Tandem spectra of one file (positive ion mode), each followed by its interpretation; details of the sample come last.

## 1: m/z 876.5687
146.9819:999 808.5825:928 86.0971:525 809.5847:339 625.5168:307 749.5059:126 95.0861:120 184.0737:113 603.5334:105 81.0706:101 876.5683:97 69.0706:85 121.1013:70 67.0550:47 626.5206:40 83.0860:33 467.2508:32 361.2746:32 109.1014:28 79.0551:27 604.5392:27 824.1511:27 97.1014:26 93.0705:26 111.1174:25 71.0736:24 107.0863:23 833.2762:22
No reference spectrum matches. No confident formula. By mass alone: 121.1013 C9H13+, 95.0861 C7H11+, 86.0971 C5H12N+, 81.0706 C6H9+, 69.0706 C5H9+. tR 8.9 min.

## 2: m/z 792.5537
651.5356:999 652.5384:319 67.0550:189[C5H7+] 91.0549:186[C7H7+] 79.0549:171[C6H7+] 71.0863:169[C5H11+] 95.0860:167[C7H11+] 81.0706:165[C6H9+] 57.0708:140[C4H9+] 184.0736:123[C5H15NO4P+] 85.1018:121[C6H13+] 93.0705:114[C7H9+] 131.0861:107[C10H11+] 105.0704:94[C8H9+] 86.0972:93[C5H12N+] 117.0701:83[C9H9+] 119.0858:80[C9H11+] 109.1018:78[C8H13+] 69.0707:77[C5H9+] 107.0860:64[C8H11+] 83.0862:61[C6H11+] 146.9822:60 133.1014:55[C10H13+] 354.2795:50 97.1018:46[C7H13+] 341.3060:46[C21H41O3+] 129.0702:46[C10H9+] 143.0857:43[C11H11+]
Composition C45H79NO8P+; not identified further. (p = 0.99). tR 8.9 min.

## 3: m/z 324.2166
149.0234:999[C8H5O3+] 205.0859:160 150.0276:50 91.9371:26
[M+NH4]+ of C18H26O4; a weak lead is 2-O-(3-methylbutyl) 1-O-pentyl benzene-1,2-dicarboxylate, CCCCCOC(=O)c1ccccc1C(=O)OCCC(C)C or something close to it. (p = 0.51). tR 8.9 min.

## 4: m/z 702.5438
561.5250:999[C37H69O3+] 71.0863:538[C5H11+] 57.0707:382[C4H9+] 85.1019:309[C6H13+] 562.5280:256 57.0343:196[C3H5O+] 184.0735:121[C5H15NO4P+] 81.0705:60[C6H9+] 95.0862:34 91.9368:29 306.2798:25
Ion formula probably C39H77NO7P+. Class: Glycerophospholipids. (p = 0.82). tR 8.9 min.

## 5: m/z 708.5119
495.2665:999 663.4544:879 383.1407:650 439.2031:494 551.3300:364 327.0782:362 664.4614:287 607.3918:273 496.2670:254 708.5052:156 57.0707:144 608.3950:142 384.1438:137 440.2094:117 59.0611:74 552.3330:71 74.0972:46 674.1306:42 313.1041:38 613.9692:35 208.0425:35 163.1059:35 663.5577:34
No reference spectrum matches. No confident formula. Losses from the precursor: C2H7N to 663.4544. By mass alone: 59.0611 C2H7N2+, 57.0707 C4H9+. tR 8.9 min.

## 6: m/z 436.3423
149.0234:999[C8H5O3+] 71.0863:178[C5H11+] 167.0339:145[C8H7O4+] 57.0707:80[C4H9+] 150.0266:60 279.1602:41[C16H23O4+] 113.1329:26 391.2833:22
Ion C26H46NO4+, likely [M+NH4]+ of C26H42O4; structure open. (p = 0.93). tR 8.9 min.
Structure candidates for C26H42O4 [M+NH4]+, most likely first: Dinonyl phthalate, CCCCCCCCCOC(=O)c1ccccc1C(=O)OCCCCCCCCC 0.11; Octyl decyl phthalate, CCCCCCCCCCOC(=O)c1ccccc1C(=O)OCCCCCCCC 0.05; 1-O-heptyl 2-O-undecyl benzene-1,2-dicarboxylate, CCCCCCCCCCCOC(=O)c1ccccc1C(=O)OCCCCCCC 0.04; bis(2-ethylheptyl) benzene-1,2-dicarboxylate, CCCCCC(CC)COC(=O)c1ccccc1C(=O)OCC(CC)CCCCC 0.03; other 0.77

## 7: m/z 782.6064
184.0735:999[C5H15NO4P+] 86.0971:202[C5H12N+] 146.9819:105 125.0000:91[C2H6O4P+] 60.0816:32 185.0772:24
Ion formula probably C45H85NO7P+. (p = 0.85). tR 9.0 min.

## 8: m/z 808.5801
184.0734:999 146.9818:855[C2H5NaO4P+] 808.5825:768[C44H84NNaO8P+ (precursor)] 86.0971:508[C5H12N+] 749.5081:203 625.5172:175 95.0861:111[C7H11+] 81.0706:107[C6H9+] 125.0003:98 67.0550:95[C5H7+] 603.5348:80 71.0737:51 626.5181:50 69.0708:45[C5H9+] 750.5106:42 71.0865:42[C5H11+] 57.0709:40 109.1020:40 97.1021:34 79.0550:26 123.1177:26 85.1020:25
Ion formula probably C44H84NNaO8P+. Class: Glycerophospholipids. (p = 0.81). tR 9.0 min.

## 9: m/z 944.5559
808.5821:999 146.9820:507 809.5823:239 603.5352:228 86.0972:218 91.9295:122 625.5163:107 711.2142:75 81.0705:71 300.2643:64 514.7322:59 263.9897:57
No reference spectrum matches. No confident formula. By mass alone: 86.0972 C5H12N+, 81.0705 C6H9+. Often a marker: 86.0972 (leucine or isoleucine immonium); isomers are possible. tR 9.0 min.

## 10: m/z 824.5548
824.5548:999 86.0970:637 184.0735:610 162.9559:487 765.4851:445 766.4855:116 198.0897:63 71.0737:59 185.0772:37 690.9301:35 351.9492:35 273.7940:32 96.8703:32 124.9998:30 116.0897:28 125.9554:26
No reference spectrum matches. No confident formula. Losses from the precursor: C3H9N to 765.4851. By mass alone: 86.0970 C5H12N+. tR 9.0 min.

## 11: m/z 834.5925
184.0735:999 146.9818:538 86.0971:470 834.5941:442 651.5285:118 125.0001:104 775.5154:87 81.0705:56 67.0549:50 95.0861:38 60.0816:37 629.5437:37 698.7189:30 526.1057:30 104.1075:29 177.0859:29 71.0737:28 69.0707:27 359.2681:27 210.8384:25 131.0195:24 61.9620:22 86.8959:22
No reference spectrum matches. No confident formula. By mass alone: 86.0971 C5H12N+, 81.0705 C6H9+. tR 9.1 min.

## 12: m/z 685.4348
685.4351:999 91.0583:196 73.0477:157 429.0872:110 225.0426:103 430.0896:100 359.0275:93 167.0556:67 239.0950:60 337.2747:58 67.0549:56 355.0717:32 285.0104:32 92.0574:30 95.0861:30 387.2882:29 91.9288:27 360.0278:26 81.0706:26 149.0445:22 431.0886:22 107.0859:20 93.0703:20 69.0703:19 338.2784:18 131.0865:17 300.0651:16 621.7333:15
Likely siloxane background ion. (p = 0.95). tR 9.1 min.

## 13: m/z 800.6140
198.0891:999[C6H17NO4P+] 139.0155:252[C3H8O4P+] 86.0970:238[C5H12N+] 800.6159:171[C45H87NO8P+ (precursor)] 184.0732:137[C9H12O4+•] 139.1229:92 60.0817:39 199.0932:39 219.1752:33 71.0736:22 113.0007:22
[M]+ of C45H87NO8P; a weak lead is CCCCCCCCC=CCCCCCCCC(=O)OCC(COP(=O)(OC)OCC[N+](C)(C)C)OC(=O)CCCCCCCC=CCCCCCCCC or something close to it. (p = 0.59). tR 9.1 min.
Structure candidates for C45H87NO8P [M]+, most likely first: CCCCCCCCC=CCCCCCCCC(=O)OCC(COP(=O)(OC)OCC[N+](C)(C)C)OC(=O)CCCCCCCC=CCCCCCCCC 0.59; other 0.41

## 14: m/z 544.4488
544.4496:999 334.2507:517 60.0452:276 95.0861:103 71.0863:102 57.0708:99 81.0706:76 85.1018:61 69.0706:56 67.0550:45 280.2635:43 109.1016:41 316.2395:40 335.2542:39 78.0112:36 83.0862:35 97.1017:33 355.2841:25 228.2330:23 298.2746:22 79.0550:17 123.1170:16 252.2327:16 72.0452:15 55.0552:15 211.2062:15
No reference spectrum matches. Tentative formulas, best first: C31H63NO4P+ (score 0.75, explains 92%); C33H58N3O3+ (score 0.08, explains 96%). Top candidate: [M+H]+ of C31H62NO4P. Under C31H63NO4P+: fragments: 334.2507 C17H37NO3P+, 280.2635 C18H34NO+, 228.2330 C14H30NO+, 109.1016 C8H13+, 97.1017 C7H13+, 95.0861 C7H11+, 85.1018 C6H13+, 83.0862 C6H11+, 81.0706 C6H9+, 71.0863 C5H11+, 69.0706 C5H9+, 67.0550 C5H7+, 60.0452 C2H6NO+, 57.0708 C4H9+. tR 9.1 min.

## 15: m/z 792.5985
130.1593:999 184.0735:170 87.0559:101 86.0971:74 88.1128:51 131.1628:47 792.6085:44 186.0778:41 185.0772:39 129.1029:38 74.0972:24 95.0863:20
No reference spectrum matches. No confident formula. By mass alone: 130.1593 C8H20N+, 88.1128 C5H14N+, 87.0559 C3H7N2O+, 86.0971 C5H12N+. tR 9.1 min.

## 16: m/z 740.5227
740.5223:999[C39H76NNaO8P+ (precursor)] 74.0972:914[C4H12N+] 164.0084:845[C2H8NNaO4P+] 120.9665:763 75.1004:304 577.5157:215 599.5029:191[C37H68NaO4+] 71.0862:146[C5H11+] 697.4775:138[C37H71NaO8P+] 69.0707:128[C5H9+] 81.0705:128[C6H9+] 67.0550:73[C5H7+] 88.1128:72[C5H14N+] 57.0707:65[C4H9+] 83.0862:53[C6H11+] 95.0860:50[C7H11+] 578.5184:43 121.1017:42[C9H13+] 59.0500:42[C3H7O+] 109.1014:37[C8H13+] 261.0786:35 120.9353:34 122.1364:33 85.1013:32 93.0704:32 55.0551:27
A weak lead: PE 34:1, C39H76NO8P, [M+Na]+. A better scan would help confirm this. (p = 0.66). tR 9.1 min.

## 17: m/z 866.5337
184.0736:999 146.9819:460[C2H5NaO4P+] 86.0971:427[C5H12N+] 808.5833:370 625.5177:173 866.5446:165 809.5885:102 125.0003:101 603.5334:78[C37H72NaO4+] 95.0862:77[C7H11+] 81.0705:67[C6H9+] 749.5138:38 202.1234:36 60.0817:32 67.0551:30 626.5137:28 71.0738:24 71.0862:21 185.0781:21
Ion formula probably C43H83KNNaO10P+. Another ion of the same compound would help confirm this. (p = 0.65). tR 9.1 min.

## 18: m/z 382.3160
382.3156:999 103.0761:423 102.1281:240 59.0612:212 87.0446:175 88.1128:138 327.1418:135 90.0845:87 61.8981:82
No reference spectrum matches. No confident formula. By mass alone: 103.0761 C5H11O2+, 102.1281 C6H16N+, 88.1128 C5H14N+, 87.0446 C4H7O2+, 59.0612 C2H7N2+. tR 9.2 min.

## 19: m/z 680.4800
495.2663:999[C30H40O4P+] 663.4533:944[C42H64O4P+] 439.2035:599[C26H32O4P+] 383.1410:524[C22H24O4P+] 551.3285:382[C34H48O4P+] 327.0780:376[C18H16O4P+] 607.3915:362[C38H56O4P+] 664.4562:258 496.2704:195 57.0708:163[C4H9+ (piece *C(C)(C)C)] 608.3940:100 440.2064:93 552.3305:78 384.1436:66 251.0475:41[C12H12O4P+] 328.0826:37
Likely Tris(2,4-di-tert-butylphenyl)phosphate, CC(C)(C)c1ccc(OP(=O)(Oc2ccc(C(C)(C)C)cc2C(C)(C)C)Oc2ccc(C(C)(C)C)cc2C(C)(C)C)c(C(C)(C)C)c1 (C42H63O4P, [M+NH4]+). (p = 0.86). tR 9.2 min.
Structure candidates for C42H63O4P [M+NH4]+, most likely first: Tris(2,4-di-tert-butylphenyl)phosphate, CC(C)(C)c1ccc(OP(=O)(Oc2ccc(C(C)(C)C)cc2C(C)(C)C)Oc2ccc(C(C)(C)C)cc2C(C)(C)C)c(C(C)(C)C)c1 0.86; other 0.14

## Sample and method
Sample origin: Homo sapiens
Preparation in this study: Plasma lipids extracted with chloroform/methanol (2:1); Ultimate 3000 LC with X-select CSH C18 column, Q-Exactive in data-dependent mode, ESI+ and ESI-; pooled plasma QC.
Material: plasma
Extract: chloroform/methanol (2:1)
Study: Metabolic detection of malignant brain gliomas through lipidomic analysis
Keywords: Malignant brain gliomas, Lipidomics
